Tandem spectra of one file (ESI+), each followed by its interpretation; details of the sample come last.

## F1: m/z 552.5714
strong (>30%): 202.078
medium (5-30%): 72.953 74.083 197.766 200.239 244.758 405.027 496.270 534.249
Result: Best ion formula, uncertain: C36H74NO2+. This ion alone may not settle the call. Observed at 11.1 min. CE 23.

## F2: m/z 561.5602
strong (>30%): 83.086 [C6H11+] 97.101 [C7H13+] 219.211 [C16H27+] 237.221 [C16H29O+] 255.232 [C16H31O2+]
medium (5-30%): 69.070 [C5H9+] 71.086 [C5H11+] 85.101 [C6H13+] 111.117 [C8H15+] 121.101 [C9H13+] 135.117 [C10H15+] 149.132 [C11H17+] 153.128 [C10H17O+] 191.180 [C14H23+] 209.190 [C14H25O+] 227.200 [C14H27O2+] 543.550 [C38H71O+ (H2O lost)] 561.561 [C38H73O2+ precursor]
Result: Best ion formula, uncertain: C38H73O2+. Estimated probability 0.85. Observed at 11.1 min. CE 23.

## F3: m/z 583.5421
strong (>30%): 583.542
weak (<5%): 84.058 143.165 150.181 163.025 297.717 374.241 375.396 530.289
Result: Best ion formula, uncertain: C38H72NaO2+. This ion alone may not settle the call. Observed at 11.2 min. CE 23.

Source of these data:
Sample origin: Homo sapiens
Mass spectrometer: Thermo Orbitrap Exploris 240
Treatment: HCMV infection (TB40/E-GFP)
Time: 24 hours post infection
Material: cultured fibroblast cells
Strain: HFF-hTERT fibroblasts
Project: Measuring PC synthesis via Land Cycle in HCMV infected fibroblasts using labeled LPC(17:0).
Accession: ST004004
